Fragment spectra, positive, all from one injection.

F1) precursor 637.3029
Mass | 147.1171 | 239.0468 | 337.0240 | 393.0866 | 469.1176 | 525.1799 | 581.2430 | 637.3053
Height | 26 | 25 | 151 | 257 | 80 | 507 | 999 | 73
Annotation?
Losses from the precursor: C4H8 to 581.2430. Formula candidates: C27H50NaO15+ (97% of fragment height). Elutes at 25.3 min.

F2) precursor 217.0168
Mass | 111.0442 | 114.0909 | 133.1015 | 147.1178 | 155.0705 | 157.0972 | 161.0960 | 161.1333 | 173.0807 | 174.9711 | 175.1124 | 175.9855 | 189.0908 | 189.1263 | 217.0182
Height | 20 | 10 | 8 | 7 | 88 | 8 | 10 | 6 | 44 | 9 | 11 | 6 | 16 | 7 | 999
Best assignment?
Losses from the precursor: C3H6 to 174.9711. By mass alone: 111.0442 C6H7O2+. Elutes at 25.3 min.

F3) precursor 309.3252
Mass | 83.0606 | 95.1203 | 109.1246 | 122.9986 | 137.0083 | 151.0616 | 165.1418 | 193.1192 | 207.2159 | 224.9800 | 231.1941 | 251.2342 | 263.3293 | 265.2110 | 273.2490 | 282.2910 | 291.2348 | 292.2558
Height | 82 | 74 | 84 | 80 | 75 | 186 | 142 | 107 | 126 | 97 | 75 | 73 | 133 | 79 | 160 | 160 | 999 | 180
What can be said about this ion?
Best ion formula, uncertain: C20H41N2+. Another ion of the same compound would help confirm this. Elutes at 25.4 min.

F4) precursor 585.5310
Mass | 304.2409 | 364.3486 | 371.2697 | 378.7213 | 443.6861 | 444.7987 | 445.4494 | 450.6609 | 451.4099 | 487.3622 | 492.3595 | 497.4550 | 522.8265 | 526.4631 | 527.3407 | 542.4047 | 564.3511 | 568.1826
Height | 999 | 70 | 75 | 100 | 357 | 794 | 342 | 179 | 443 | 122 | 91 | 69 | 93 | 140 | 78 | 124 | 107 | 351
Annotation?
Composition C36H70N2NaO2+; not identified further. Another ion of the same compound would help confirm this. Some main peaks are unassigned, so the spectrum may be mixed. Elutes at 25.5 min.

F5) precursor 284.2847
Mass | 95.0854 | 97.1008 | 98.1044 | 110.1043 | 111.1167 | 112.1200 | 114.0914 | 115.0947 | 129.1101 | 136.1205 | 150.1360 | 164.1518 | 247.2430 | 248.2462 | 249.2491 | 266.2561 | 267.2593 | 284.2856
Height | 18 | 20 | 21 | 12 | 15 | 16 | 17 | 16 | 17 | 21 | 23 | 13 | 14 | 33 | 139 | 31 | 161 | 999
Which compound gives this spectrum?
Losses from the precursor: NH3 to 267.2593, H2O + NH3 to 249.2491. Elutes at 25.5 min.

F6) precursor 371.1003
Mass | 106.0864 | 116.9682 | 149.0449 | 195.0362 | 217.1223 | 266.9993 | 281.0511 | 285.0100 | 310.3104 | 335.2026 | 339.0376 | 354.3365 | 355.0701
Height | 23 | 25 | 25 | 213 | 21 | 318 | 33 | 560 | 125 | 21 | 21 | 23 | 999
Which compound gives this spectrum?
Likely siloxane background ion. Confidence 0.95. Elutes at 25.5 min.

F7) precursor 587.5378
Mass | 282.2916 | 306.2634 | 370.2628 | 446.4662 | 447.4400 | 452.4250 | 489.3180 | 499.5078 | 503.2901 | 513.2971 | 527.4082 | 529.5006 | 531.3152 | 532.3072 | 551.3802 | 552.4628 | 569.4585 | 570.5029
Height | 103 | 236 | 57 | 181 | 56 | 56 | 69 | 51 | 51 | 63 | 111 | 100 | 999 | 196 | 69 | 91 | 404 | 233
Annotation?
Best ion formula, uncertain: C39H71O3+. Another ion of the same compound would help confirm this. Some main peaks are unassigned, so the spectrum may be mixed. Elutes at 25.7 min.

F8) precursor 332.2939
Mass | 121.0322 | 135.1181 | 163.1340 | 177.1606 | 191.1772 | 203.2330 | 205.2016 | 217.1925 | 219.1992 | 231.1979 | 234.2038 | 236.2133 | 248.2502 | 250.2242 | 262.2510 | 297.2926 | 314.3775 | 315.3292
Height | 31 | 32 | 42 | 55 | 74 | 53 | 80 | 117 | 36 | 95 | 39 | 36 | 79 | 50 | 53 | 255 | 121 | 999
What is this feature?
Composition C22H38NO+; not identified further. This scan alone may not settle the call. Some main peaks are unassigned, so the spectrum may be mixed. Elutes at 25.7 min.

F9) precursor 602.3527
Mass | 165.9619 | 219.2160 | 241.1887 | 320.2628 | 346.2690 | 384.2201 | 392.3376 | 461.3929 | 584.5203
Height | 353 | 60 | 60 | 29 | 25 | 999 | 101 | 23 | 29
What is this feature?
Best ion formula, uncertain: C34H49N3NaO5+. This scan alone may not settle the call. Elutes at 25.8 min.

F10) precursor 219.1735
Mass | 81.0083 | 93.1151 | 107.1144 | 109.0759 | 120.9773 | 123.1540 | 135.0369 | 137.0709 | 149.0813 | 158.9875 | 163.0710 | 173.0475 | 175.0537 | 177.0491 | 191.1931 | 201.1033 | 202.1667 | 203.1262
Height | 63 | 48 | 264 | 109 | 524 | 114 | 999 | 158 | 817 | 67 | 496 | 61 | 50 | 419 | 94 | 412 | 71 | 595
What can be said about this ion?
Best ion formula, uncertain: C15H23O+. This scan alone may not settle the call. Some main peaks are unassigned, so the spectrum may be mixed. Elutes at 25.9 min.

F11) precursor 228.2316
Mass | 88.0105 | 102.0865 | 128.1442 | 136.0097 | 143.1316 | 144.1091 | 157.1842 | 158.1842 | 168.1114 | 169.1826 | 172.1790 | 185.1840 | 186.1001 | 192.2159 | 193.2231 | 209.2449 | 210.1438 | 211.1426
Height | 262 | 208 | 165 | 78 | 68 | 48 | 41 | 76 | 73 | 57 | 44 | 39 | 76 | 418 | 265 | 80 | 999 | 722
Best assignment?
Best ion formula, uncertain: C14H30NO+. This scan alone may not settle the call. Some main peaks are unassigned, so the spectrum may be mixed. Elutes at 25.9 min.

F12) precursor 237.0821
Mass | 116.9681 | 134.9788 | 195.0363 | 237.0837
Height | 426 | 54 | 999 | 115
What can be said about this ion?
Probably not a sample metabolite as such: calcium adduct ion, CaC8H21O3S+. Confidence 0.93. Elutes at 25.9 min.

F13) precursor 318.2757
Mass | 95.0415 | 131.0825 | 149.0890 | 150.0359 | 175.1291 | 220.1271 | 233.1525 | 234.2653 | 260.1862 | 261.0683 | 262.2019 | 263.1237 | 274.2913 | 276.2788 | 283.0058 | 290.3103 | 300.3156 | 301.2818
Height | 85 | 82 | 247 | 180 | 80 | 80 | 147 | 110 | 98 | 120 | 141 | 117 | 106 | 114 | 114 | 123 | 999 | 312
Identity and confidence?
Best ion formula, uncertain: C19H37NNaO+. Another ion of the same compound would help confirm this. Elutes at 26.0 min.

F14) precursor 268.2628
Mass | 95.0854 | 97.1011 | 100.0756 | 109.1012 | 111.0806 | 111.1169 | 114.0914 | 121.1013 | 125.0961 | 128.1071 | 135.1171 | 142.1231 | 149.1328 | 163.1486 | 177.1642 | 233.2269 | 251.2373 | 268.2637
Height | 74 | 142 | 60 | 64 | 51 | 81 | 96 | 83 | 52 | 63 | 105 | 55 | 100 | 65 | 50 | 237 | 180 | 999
ann | C7H11+ | C7H13+ | C5H10NO+ | C8H13+ | C7H11O+ | C8H15+ | C6H12NO+ | C9H13+ | C8H13O+ | C7H14NO+ | C10H15+ | C8H16NO+ | - | - | - | C17H29+ loss of H2O + NH3 | C17H31O+ loss of NH3 | precursor
Annotation?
Probably FA 17:1 amide, C17H33NO, as [M+H]+. Confidence 0.81. Elutes at 26.1 min.

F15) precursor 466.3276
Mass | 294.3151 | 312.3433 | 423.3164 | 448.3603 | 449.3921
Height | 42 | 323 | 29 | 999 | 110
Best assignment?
Composition C23H49NO6P+; not identified further. This scan alone may not settle the call. Some main peaks are unassigned, so the spectrum may be mixed. Elutes at 26.1 min.

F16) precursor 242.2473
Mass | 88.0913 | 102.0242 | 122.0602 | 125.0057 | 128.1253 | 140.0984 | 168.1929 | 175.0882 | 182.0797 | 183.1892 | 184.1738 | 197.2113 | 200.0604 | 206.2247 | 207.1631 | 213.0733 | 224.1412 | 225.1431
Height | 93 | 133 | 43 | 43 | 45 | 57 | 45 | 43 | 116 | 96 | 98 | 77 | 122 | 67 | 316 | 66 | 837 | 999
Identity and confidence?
Best ion formula, uncertain: C15H32NO+. This scan alone may not settle the call. Some main peaks are unassigned, so the spectrum may be mixed. Elutes at 26.2 min.

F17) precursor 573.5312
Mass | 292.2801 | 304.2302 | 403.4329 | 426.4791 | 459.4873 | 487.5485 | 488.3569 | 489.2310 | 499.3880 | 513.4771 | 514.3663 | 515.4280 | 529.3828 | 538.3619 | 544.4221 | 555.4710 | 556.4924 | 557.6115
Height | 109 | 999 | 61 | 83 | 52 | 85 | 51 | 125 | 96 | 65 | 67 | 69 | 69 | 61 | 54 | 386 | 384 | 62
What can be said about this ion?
Composition C35H70N2NaO2+; not identified further. Another ion of the same compound would help confirm this. Some main peaks are unassigned, so the spectrum may be mixed. Elutes at 26.3 min.

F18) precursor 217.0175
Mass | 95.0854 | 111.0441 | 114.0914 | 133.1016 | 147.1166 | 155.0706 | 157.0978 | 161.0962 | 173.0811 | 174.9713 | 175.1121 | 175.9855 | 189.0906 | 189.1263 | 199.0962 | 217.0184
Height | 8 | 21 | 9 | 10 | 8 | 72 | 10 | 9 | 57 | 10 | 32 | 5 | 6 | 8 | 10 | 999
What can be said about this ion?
Losses from the precursor: C3H6 to 174.9713. By mass alone: 111.0441 C6H7O2+. Elutes at 26.3 min.

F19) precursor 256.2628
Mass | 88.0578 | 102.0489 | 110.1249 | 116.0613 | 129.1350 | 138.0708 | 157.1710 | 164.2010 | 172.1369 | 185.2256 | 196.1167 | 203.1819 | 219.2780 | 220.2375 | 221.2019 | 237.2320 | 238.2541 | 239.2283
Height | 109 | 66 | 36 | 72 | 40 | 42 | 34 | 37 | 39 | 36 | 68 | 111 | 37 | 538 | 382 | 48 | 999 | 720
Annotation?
Best ion formula, uncertain: C16H34NO+. Some main peaks are unassigned, so the spectrum may be mixed. Elutes at 26.4 min.

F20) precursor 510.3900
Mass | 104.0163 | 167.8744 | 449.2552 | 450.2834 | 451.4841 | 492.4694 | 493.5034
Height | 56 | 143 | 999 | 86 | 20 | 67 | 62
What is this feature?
Best ion formula, uncertain: C26H57NO6P+. Some main peaks are unassigned, so the spectrum may be mixed. Elutes at 26.5 min.

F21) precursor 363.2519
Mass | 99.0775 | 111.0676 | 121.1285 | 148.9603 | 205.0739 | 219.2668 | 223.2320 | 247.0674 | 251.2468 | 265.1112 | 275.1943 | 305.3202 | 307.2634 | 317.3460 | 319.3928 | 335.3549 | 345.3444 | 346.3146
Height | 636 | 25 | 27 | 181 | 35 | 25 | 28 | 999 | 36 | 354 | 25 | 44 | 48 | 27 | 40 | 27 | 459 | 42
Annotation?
Best ion formula, uncertain: C22H35O4+. Some main peaks are unassigned, so the spectrum may be mixed. Elutes at 26.6 min.

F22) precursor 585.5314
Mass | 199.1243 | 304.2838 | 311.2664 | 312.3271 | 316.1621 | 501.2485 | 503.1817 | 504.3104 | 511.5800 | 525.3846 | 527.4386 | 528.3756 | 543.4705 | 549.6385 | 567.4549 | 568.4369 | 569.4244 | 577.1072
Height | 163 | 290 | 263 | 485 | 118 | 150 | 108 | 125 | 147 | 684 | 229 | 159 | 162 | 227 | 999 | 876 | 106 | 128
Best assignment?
Composition C36H70N2NaO2+; not identified further. Another ion of the same compound would help confirm this. Some main peaks are unassigned, so the spectrum may be mixed. Elutes at 26.6 min.

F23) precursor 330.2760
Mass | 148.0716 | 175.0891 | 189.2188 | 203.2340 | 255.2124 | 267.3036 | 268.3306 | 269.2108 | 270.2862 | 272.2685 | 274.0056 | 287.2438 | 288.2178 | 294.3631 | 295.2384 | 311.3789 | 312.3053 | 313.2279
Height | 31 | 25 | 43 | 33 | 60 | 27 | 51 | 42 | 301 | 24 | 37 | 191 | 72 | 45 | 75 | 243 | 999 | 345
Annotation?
Composition C20H37NNaO+; not identified further. Another ion of the same compound would help confirm this. Elutes at 26.6 min.

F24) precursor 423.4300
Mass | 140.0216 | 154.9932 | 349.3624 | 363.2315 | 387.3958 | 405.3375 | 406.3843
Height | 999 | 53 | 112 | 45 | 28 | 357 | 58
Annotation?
Best ion formula, uncertain: C27H55N2O+. This scan alone may not settle the call. Some main peaks are unassigned, so the spectrum may be mixed. Elutes at 26.7 min.

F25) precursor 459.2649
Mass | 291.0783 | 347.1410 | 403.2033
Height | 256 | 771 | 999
ann | C15H16O4P+ | C19H24O4P+ | C23H32O4P+ loss of C4H8
Identity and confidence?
Best ion formula, uncertain: C27H40O4P+. Confidence 0.54. Elutes at 26.8 min.

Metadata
Source: Homo sapiens
Instrument: LTQ Orbitrap Velos
This injection: time: 12 hours; treatment: MERS-CoV delta35 mutant infection; method: lipidomics, positive mode; material: Calu-3 2B4 cells
Study: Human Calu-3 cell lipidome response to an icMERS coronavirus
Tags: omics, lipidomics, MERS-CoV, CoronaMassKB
